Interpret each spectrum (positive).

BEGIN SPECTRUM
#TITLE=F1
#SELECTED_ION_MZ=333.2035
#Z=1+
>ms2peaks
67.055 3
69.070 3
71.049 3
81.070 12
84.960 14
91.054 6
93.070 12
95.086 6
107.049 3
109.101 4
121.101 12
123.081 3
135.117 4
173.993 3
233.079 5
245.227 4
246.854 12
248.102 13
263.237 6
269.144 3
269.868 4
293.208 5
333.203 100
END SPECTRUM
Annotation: Composition C18H30NaO4+; not identified further. This ion alone may not settle the call. Estimated probability 0.97. tR 383 s.
Peak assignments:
333.203 C18H30NaO4+ (precursor)
248.102 C12H17NaO4+•
233.079 C11H14NaO4+ (loss of C7H16)
135.117 C10H15+ (loss of C8H15NaO4)
123.081 C8H11O+
121.101 C9H13+
109.101 C8H13+
107.049 C7H7O+
95.086 C7H11+
93.070 C7H9+
91.054 C7H7+
81.070 C6H9+
71.049 C4H7O+
69.070 C5H9+
67.055 C5H7+

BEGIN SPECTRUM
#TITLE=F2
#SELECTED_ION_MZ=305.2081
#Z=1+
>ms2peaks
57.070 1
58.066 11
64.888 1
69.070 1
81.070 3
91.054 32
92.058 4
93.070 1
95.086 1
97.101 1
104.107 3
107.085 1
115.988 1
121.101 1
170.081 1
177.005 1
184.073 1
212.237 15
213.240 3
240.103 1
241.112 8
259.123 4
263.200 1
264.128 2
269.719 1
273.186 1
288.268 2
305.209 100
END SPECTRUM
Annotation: Composition C17H30NaO3+; not identified further. This ion alone may not settle the call. tR 384 s.

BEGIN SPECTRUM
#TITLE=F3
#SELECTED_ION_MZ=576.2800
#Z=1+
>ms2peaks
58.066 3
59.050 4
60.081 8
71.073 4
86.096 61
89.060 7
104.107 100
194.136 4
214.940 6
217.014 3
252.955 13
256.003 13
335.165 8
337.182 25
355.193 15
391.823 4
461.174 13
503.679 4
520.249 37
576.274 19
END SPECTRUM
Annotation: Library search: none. No formula scored well. Small ions: 104.107 C5H14NO+, 89.060 C4H9O2+, 86.096 C5H12N+, 60.081 C3H10N+. Commonly read as 104.107 (choline), 86.096 (leucine or isoleucine immonium), though other structures fit. tR 385 s.

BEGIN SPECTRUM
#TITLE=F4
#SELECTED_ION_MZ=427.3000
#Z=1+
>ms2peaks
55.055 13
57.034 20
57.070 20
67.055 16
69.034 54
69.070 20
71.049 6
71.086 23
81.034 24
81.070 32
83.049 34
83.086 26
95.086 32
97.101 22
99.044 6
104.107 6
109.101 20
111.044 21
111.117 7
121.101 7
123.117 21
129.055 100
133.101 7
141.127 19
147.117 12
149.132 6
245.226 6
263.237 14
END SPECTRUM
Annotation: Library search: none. No formula scored well. Small ions: 149.132 C11H17+, 147.117 C11H15+, 141.127 C9H17O+, 133.101 C10H13+, 129.055 C6H9O3+, 123.117 C9H15+, 121.101 C9H13+, 111.117 C8H15+, 111.044 C6H7O2+, 109.101 C8H13+, 104.107 C5H14NO+, 99.044 C5H7O2+, 97.101 C7H13+, 95.086 C7H11+, 83.086 C6H11+, 83.049 C5H7O+, 81.070 C6H9+, 81.034 C5H5O+, 71.086 C5H11+, 71.049 C4H7O+, 69.070 C5H9+, 69.034 C4H5O+, 67.055 C5H7+, 57.070 C4H9+, 57.034 C3H5O+, 55.055 C4H7+. tR 386 s.

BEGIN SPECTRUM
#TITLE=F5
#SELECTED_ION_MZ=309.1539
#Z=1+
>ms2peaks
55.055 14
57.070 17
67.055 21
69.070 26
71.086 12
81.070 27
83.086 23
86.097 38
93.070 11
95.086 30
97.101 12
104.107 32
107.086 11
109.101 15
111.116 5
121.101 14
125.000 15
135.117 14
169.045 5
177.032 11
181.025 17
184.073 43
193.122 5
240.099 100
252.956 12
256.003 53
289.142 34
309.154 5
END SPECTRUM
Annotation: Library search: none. No formula scored well. Small ions: 135.117 C10H15+, 121.101 C9H13+, 109.101 C8H13+, 107.086 C8H11+, 104.107 C5H14NO+, 97.101 C7H13+, 95.086 C7H11+, 93.070 C7H9+, 86.097 C5H12N+, 83.086 C6H11+, 81.070 C6H9+, 71.086 C5H11+, 69.070 C5H9+, 67.055 C5H7+, 57.070 C4H9+, 55.055 C4H7+. Commonly read as 104.107 (choline), though other structures fit. tR 386 s.

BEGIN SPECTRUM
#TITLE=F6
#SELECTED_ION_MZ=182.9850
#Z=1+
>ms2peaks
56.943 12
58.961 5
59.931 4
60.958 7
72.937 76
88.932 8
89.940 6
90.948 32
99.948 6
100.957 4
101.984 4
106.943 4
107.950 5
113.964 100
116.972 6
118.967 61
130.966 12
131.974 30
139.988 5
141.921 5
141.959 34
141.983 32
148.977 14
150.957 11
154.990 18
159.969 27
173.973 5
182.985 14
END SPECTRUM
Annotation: Reads as inorganic or metal-containing ion. Estimated probability 0.80. tR 387 s.

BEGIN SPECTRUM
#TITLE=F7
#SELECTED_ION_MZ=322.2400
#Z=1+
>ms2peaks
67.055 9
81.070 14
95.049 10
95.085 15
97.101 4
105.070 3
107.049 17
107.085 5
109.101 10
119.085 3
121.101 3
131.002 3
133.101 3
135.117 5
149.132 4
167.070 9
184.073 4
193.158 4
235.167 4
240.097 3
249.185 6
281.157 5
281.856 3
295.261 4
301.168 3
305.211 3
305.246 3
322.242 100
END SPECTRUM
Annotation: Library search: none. No formula scored well. Small ions: 121.101 C9H13+, 119.085 C9H11+, 109.101 C8H13+, 107.085 C8H11+, 107.049 C7H7O+, 105.070 C8H9+, 97.101 C7H13+, 95.085 C7H11+, 95.049 C6H7O+, 81.070 C6H9+, 67.055 C5H7+. tR 388 s.

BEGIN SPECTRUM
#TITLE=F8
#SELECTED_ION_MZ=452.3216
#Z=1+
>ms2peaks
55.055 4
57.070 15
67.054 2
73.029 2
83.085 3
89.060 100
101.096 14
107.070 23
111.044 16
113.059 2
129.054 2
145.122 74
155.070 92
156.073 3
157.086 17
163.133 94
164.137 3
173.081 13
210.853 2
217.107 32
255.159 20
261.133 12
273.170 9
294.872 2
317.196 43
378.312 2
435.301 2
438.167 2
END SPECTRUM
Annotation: Likely Bis[2-(2-butoxyethoxy)ethyl] hexandioate, CCCCOCCOCCOC(=O)CCCCC(=O)OCCOCCOCCCC (C22H42O8, [M+NH4]+). Estimated probability 0.71. tR 388 s.
Peak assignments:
217.107 C10H17O5+
173.081 C8H13O4+
163.133 C8H19O3+ (piece *OCCOCCOCCCC)
157.086 C8H13O3+
155.070 C8H11O3+
145.122 C8H17O2+ (piece *CCOCCOCCCC)
111.044 C6H7O2+
107.070 C4H11O3+
101.096 C6H13O+ (piece *CCOCCCC)
89.060 C4H9O2+
57.070 C4H9+ (piece *CCCC)
55.055 C4H7+
Chance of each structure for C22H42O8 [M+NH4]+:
Bis[2-(2-butoxyethoxy)ethyl] hexandioate, CCCCOCCOCCOC(=O)CCCCC(=O)OCCOCCOCCCC: 0.71
bis[2-(2-butoxyethoxy)ethyl] 2-propylpropanedioate, CCCCOCCOCCOC(=O)C(CCC)C(=O)OCCOCCOCCCC: 0.03
none of these: 0.26

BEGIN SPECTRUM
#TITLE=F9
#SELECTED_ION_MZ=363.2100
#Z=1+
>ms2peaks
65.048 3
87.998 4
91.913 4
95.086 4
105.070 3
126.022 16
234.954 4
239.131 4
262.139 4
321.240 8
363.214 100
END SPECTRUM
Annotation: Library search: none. No formula scored well. Small ions: 105.070 C8H9+, 95.086 C7H11+. tR 389 s.

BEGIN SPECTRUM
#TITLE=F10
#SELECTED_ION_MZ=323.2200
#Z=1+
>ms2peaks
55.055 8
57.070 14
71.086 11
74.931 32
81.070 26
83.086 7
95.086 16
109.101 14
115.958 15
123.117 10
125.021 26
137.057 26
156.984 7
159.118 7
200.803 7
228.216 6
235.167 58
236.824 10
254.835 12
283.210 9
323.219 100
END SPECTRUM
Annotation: Tentative composition C17H32NaO4+. This scan alone may not settle the call. Estimated probability 0.68. tR 389 s.
Peak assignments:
323.219 C17H32NaO4+ (precursor)
235.167 C13H24NaO2+ (loss of C4H8O2)
159.118 C12H15+ (loss of C5H17NaO4)
137.057 C6H10NaO2+ (loss of C11H22O2)
125.021 C4H6NaO3+ (loss of C13H26O)
123.117 C9H15+
109.101 C8H13+
95.086 C7H11+
83.086 C6H11+
81.070 C6H9+
71.086 C5H11+
57.070 C4H9+
55.055 C4H7+

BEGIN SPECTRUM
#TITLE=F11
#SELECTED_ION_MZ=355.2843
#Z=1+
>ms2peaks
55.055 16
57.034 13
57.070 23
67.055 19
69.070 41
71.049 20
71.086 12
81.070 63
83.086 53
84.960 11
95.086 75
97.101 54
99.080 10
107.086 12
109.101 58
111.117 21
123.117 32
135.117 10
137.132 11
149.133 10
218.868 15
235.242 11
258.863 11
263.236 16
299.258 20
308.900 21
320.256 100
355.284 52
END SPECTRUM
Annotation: Composition C21H39O4+; not identified further. Estimated probability 1.00. tR 390 s.
Peak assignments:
355.284 C21H39O4+ (precursor)
299.258 C18H35O3+ (loss of C3H4O)
235.242 C17H31+ (loss of C4H8O4)
149.133 C11H17+
137.132 C10H17+
135.117 C10H15+
123.117 C9H15+
111.117 C8H15+
109.101 C8H13+
107.086 C8H11+
99.080 C6H11O+
97.101 C7H13+
95.086 C7H11+
83.086 C6H11+
81.070 C6H9+
71.086 C5H11+
71.049 C4H7O+
69.070 C5H9+
67.055 C5H7+
57.070 C4H9+
57.034 C3H5O+
55.055 C4H7+

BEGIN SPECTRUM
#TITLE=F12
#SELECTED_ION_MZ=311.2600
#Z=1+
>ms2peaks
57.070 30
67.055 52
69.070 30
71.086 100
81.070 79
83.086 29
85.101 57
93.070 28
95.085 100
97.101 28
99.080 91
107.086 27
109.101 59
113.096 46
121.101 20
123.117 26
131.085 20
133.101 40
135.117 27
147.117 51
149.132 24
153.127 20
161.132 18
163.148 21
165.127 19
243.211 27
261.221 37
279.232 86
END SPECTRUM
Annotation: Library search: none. No formula scored well. Small ions: 165.127 C11H17O+, 163.148 C12H19+, 149.132 C11H17+, 109.101 C8H13+, 107.086 C8H11+, 99.080 C6H11O+, 97.101 C7H13+, 95.085 C7H11+, 93.070 C7H9+, 85.101 C6H13+, 83.086 C6H11+, 81.070 C6H9+, 71.086 C5H11+, 69.070 C5H9+, 67.055 C5H7+, 57.070 C4H9+. tR 391 s.

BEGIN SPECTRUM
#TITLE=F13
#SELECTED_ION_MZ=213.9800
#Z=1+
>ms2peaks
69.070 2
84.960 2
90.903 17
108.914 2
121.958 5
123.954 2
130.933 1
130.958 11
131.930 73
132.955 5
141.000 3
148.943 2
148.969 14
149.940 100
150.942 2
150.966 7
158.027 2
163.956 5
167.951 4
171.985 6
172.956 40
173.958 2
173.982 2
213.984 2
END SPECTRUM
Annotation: Reads as inorganic or metal-containing ion. Estimated probability 0.80. tR 392 s.

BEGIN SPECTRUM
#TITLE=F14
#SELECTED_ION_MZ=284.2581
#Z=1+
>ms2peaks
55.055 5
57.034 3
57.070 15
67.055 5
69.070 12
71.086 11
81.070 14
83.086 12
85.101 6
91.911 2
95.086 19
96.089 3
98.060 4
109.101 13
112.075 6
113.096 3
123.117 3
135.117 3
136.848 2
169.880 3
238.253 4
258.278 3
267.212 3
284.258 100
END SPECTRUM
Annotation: Tentative composition C17H34NO2+. Estimated probability 0.82. tR 392 s.
Peak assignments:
284.258 C17H34NO2+ (precursor)
238.253 C16H32N+ (loss of CH2O2)
135.117 C10H15+ (loss of C7H19NO2)
123.117 C9H15+ (loss of C8H19NO2)
113.096 C7H13O+ (loss of C10H21NO)
112.075 C6H10NO+ (loss of C11H24O)
109.101 C8H13+ (loss of C9H21NO2)
98.060 C5H8NO+ (loss of C12H26O)
95.086 C7H11+ (loss of C10H23NO2)
85.101 C6H13+ (loss of C11H21NO2)
83.086 C6H11+
81.070 C6H9+
71.086 C5H11+
69.070 C5H9+
67.055 C5H7+
57.070 C4H9+
57.034 C3H5O+
55.055 C4H7+

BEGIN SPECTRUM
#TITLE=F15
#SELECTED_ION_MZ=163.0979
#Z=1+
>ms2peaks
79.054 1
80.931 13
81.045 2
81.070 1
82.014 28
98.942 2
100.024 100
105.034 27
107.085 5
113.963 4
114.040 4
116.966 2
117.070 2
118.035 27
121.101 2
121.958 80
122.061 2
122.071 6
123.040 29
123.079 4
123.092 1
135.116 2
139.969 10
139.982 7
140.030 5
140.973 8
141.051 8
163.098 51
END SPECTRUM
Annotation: Tentative composition C8H11N4+. The call may need more than this one scan. Some main peaks are unassigned, so the spectrum may be mixed. tR 392 s.

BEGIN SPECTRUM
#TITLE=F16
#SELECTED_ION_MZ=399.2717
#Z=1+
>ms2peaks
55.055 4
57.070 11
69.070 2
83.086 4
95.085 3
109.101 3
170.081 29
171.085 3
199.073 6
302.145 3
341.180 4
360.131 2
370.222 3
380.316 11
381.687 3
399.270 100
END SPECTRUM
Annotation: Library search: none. No formula scored well. Small ions: 170.081 C8H12NO3+, 109.101 C8H13+, 95.085 C7H11+, 83.086 C6H11+, 69.070 C5H9+, 57.070 C4H9+, 55.055 C4H7+. tR 393 s.

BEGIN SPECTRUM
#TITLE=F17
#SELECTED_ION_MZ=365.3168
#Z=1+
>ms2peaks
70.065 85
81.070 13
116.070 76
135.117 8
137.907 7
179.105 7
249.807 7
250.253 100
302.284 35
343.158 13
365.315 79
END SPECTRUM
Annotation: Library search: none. Candidate ion formulas, none certain: C22H41N2O2+ (score 0.69, explains 78%). Top candidate: [M+H]+ of C22H40N2O2. Assuming C22H41N2O2+: fragments: 302.284 C21H36N+, 250.253 C17H32N+, 135.117 C10H15+, 116.070 C5H10NO2+, 81.070 C6H9+, 70.065 C4H8N+. tR 394 s.

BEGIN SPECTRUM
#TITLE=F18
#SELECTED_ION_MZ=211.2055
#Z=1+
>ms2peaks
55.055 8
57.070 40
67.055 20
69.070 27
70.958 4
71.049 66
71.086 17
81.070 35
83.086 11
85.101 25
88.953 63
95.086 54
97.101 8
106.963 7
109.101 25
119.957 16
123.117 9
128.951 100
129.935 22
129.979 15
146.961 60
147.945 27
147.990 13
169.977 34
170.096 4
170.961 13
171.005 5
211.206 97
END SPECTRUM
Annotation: Composition C14H27O+; not identified further. This scan alone may not settle the call. tR 394 s.

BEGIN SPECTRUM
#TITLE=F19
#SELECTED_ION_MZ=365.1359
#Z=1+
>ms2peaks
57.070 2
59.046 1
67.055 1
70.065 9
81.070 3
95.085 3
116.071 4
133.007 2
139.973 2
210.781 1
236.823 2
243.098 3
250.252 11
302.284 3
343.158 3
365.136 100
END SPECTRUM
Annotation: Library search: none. No formula scored well. Small ions: 116.071 C5H10NO2+, 95.085 C7H11+, 81.070 C6H9+, 70.065 C4H8N+, 67.055 C5H7+, 57.070 C4H9+. Commonly read as 70.065 (proline immonium), though other structures fit. tR 394 s.

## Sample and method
Sample origin: Mus musculus
Mass spectrometer: Q Exactive
Study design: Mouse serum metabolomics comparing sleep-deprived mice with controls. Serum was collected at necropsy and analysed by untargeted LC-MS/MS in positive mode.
Sample: material: serum; method: C18 reverse phase, positive mode, Q Exactive; extract: methanol-water (4:1); treatment: sleep deprivation; strain: C57BL/6N
Project: ONR Primary - plasma
Repository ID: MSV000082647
